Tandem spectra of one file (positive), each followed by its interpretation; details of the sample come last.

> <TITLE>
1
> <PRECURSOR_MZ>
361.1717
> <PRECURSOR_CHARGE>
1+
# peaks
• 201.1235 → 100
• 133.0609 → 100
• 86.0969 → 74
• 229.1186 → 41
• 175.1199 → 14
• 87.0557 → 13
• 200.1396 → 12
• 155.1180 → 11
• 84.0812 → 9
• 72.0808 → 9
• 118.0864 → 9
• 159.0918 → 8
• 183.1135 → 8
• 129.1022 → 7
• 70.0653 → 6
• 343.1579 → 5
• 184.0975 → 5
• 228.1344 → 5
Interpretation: C14H25N4O7+; most likely C14H24N4O7 as [M+H]+. No structure assigned. Class: Polypeptides. Confidence 0.97. Elutes at 2.4 min. Energy setting: 30.
Ranked candidates for C14H24N4O7 [M+H]+: Asp-Leu-Asn, CC(C)CC(NC(=O)C(N)CC(=O)O)C(=O)NC(CC(N)=O)C(=O)O: 15%; not listed: 85%
Assigned peaks: 70.0653 C4H8N+; 72.0808 C4H10N+; 84.0812 C5H10N+; 86.0969 C5H12N+; 87.0557 C3H7N2O+; 118.0864 C5H12NO2+; 129.1022 C6H13N2O+; 133.0609 C4H9N2O3+; 155.1180 C8H15N2O+; 159.0918 C10H11N2+; 175.1199 C6H15N4O2+; 183.1135 C9H15N2O2+; 184.0975 C9H14NO3+; 200.1396 C9H18N3O2+; 201.1235 C9H17N2O3+; 228.1344 C10H18N3O3+; 229.1186 C10H17N2O4+

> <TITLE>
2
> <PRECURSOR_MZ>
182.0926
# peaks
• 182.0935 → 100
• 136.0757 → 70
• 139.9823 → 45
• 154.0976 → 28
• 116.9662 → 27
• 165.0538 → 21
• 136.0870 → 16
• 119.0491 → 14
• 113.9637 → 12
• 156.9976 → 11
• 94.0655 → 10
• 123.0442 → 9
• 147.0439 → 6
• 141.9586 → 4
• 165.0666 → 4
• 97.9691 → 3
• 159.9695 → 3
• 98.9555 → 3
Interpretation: C8H12N3O2+; most likely C8H11N3O2 as [M+H]+. No structure assigned. The spectrum may be mixed. Elutes at 2.4 min. Energy setting: 30.

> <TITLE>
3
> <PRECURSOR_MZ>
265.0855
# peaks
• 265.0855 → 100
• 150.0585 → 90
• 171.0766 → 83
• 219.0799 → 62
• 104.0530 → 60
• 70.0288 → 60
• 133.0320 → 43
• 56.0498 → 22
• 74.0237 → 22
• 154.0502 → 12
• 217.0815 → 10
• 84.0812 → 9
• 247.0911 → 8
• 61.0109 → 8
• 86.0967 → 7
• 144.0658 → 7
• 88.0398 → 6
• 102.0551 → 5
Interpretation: Likely CSCCC(NC(=O)CC(N)C(=O)O)C(=O)O (C9H16N2O5S, [M+H]+). Confidence 0.79. Elutes at 2.3 min. Energy setting: 30.
Ranked candidates for C9H16N2O5S [M+H]+: CSCCC(NC(=O)CC(N)C(=O)O)C(=O)O: 79%; not listed: 21%
Assigned peaks: 56.0498 C3H6N+; 61.0109 C2H5S+; 70.0288 C3H4NO+; 74.0237 C2H4NO2+; 84.0812 C5H10N+; 86.0967 C5H12N+; 88.0398 C3H6NO2+; 102.0551 C4H8NO2+; 104.0530 C4H10NS+; 133.0320 C5H9O2S+; 144.0658 C6H10NO3+; 150.0585 C5H12NO2S+; 154.0502 C7H8NO3+; 171.0766 C7H11N2O3+ (loss of C2H6O2S); 217.0815 C8H13N2O5+ (loss of CH4S); 219.0799 C8H15N2O3S+ (loss of CH2O2); 265.0855 C9H17N2O5S+ precursor

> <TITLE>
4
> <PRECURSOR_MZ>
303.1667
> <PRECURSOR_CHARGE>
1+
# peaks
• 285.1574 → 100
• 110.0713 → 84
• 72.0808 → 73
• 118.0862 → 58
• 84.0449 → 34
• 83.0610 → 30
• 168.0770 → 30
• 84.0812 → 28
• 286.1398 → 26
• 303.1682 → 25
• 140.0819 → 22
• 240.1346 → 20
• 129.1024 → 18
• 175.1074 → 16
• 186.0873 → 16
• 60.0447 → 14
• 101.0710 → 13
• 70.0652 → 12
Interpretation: C12H23N4O5+; most likely C12H22N4O5 as [M+H]+. No structure assigned. Confidence 0.99. Elutes at 2.3 min. Energy setting: 30.
Ranked candidates for C12H22N4O5 [M+H]+: Gln-Gly-Val, CC(C)C(NC(=O)CNC(=O)C(N)CCC(N)=O)C(=O)O: 48%; not listed: 52%
Assigned peaks: 60.0447 C2H6NO+; 70.0652 C4H8N+; 72.0808 C4H10N+; 83.0610 C4H7N2+; 84.0449 C4H6NO+; 84.0812 C5H10N+; 101.0710 C4H9N2O+; 110.0713 C5H8N3+; 118.0862 C5H12NO2+; 129.1024 C6H13N2O+; 140.0819 C6H10N3O+; 168.0770 C7H10N3O2+; 175.1074 C7H15N2O3+; 186.0873 C7H12N3O3+; 240.1346 C11H18N3O3+ (loss of CH5NO2); 286.1398 C12H20N3O5+ (loss of NH3); 303.1682 C12H23N4O5+ precursor

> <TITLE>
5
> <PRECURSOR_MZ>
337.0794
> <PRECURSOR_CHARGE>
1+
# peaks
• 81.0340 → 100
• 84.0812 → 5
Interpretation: C11H18N2O8P+; most likely C11H17N2O8P as [M+H]+. No structure assigned. Confidence 0.96. Elutes at 2.2 min. Energy setting: 30.
Ranked candidates for C11H17N2O8P [M+H]+: COP(=O)(O)OCC1OC(n2cc(C)c(=O)[nH]c2=O)CC1O: 10%; COC1CC(n2cc(C)c(=O)[nH]c2=O)OC1COP(=O)(O)O: 10%; Cc1cn(C2CC(O)C(COCP(=O)(O)O)O2)c(=O)[nH]c1=O: 3%; not listed: 77%
Assigned peaks: 81.0340 C5H5O+; 84.0812 C5H10N+

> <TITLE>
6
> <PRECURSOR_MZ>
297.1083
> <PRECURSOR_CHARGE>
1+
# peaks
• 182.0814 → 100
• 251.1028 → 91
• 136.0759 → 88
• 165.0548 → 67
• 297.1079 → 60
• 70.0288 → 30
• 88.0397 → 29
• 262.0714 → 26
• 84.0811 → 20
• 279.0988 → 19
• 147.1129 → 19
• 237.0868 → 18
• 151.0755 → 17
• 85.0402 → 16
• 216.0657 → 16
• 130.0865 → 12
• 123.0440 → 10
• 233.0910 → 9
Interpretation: Likely Aspartyltyrosine, NC(CC(=O)O)C(=O)NC(Cc1ccc(O)cc1)C(=O)O or a close isomer (C13H16N2O6, [M+H]+). Confidence 0.71. Elutes at 2.3 min. Energy setting: 30.
Ranked candidates for C13H16N2O6 [M+H]+: Aspartyltyrosine, NC(CC(=O)O)C(=O)NC(Cc1ccc(O)cc1)C(=O)O: 71%; NC(CC(=O)NC(Cc1ccc(O)cc1)C(=O)O)C(=O)O: 4%; not listed: 25%
Assigned peaks: 70.0288 C3H4NO+; 84.0811 C5H10N+; 85.0402 C3H5N2O+; 88.0397 C3H6NO2+; 123.0440 C7H7O2+; 130.0865 C6H12NO2+; 136.0759 C8H10NO+; 151.0755 C9H11O2+; 165.0548 C9H9O3+; 182.0814 C9H12NO3+; 216.0657 C12H10NO3+ (loss of CH7NO3); 237.0868 C11H13N2O4+ (loss of C2H4O2); 251.1028 C12H15N2O4+ (loss of CH2O2); 262.0714 C13H12NO5+ (loss of H2O + NH3); 297.1079 C13H17N2O6+ precursor

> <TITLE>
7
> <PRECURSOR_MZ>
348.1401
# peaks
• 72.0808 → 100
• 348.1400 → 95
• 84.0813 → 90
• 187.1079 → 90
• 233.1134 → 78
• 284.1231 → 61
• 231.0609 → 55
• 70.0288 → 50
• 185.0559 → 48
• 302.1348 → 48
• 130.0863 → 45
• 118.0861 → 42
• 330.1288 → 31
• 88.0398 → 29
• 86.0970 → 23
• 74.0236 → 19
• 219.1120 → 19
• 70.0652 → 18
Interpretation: Tentatively Asp-Asp-Val, CC(C)C(NC(=O)C(CC(=O)O)NC(=O)C(N)CC(=O)O)C(=O)O or a related isomer (C13H21N3O8, [M+H]+). Confidence 0.50. Elutes at 2.4 min. Energy setting: 30.
Assigned peaks: 70.0288 C3H4NO+; 70.0652 C4H8N+; 72.0808 C4H10N+; 74.0236 C2H4NO2+; 84.0813 C5H10N+; 86.0970 C5H12N+; 88.0398 C3H6NO2+; 118.0861 C5H12NO2+; 130.0863 C6H12NO2+; 185.0559 C7H9N2O4+; 187.1079 C8H15N2O3+; 219.1120 C12H15N2O2+; 231.0609 C8H11N2O6+; 233.1134 C9H17N2O5+; 302.1348 C12H20N3O6+ (loss of CH2O2); 330.1288 C13H20N3O7+ (loss of H2O); 348.1400 C13H22N3O8+ precursor

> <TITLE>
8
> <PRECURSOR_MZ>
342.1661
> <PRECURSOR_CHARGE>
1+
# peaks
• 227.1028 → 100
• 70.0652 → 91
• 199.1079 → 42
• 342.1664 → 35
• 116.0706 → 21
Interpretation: Likely Pro-Glu-Pro, O=C(O)CCC(NC(=O)C1CCCN1)C(=O)N1CCCC1C(=O)O or a close isomer (C15H23N3O6, [M+H]+). Class: Polypeptides. Confidence 0.73. Elutes at 2.3 min. Energy setting: 30.
Ranked candidates for C15H23N3O6 [M+H]+: Pro-Glu-Pro, O=C(O)CCC(NC(=O)C1CCCN1)C(=O)N1CCCC1C(=O)O: 73%; not listed: 27%
Assigned peaks: 70.0652 C4H8N+; 116.0706 C5H10NO2+; 199.1079 C9H15N2O3+; 227.1028 C10H15N2O4+; 342.1664 C15H24N3O6+ precursor

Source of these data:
Acquired on: Thermo Q Exactive Orbitrap
Preparation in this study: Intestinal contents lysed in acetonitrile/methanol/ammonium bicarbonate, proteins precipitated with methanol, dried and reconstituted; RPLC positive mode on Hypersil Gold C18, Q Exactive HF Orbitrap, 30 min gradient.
Run type: pooled QC
Sample: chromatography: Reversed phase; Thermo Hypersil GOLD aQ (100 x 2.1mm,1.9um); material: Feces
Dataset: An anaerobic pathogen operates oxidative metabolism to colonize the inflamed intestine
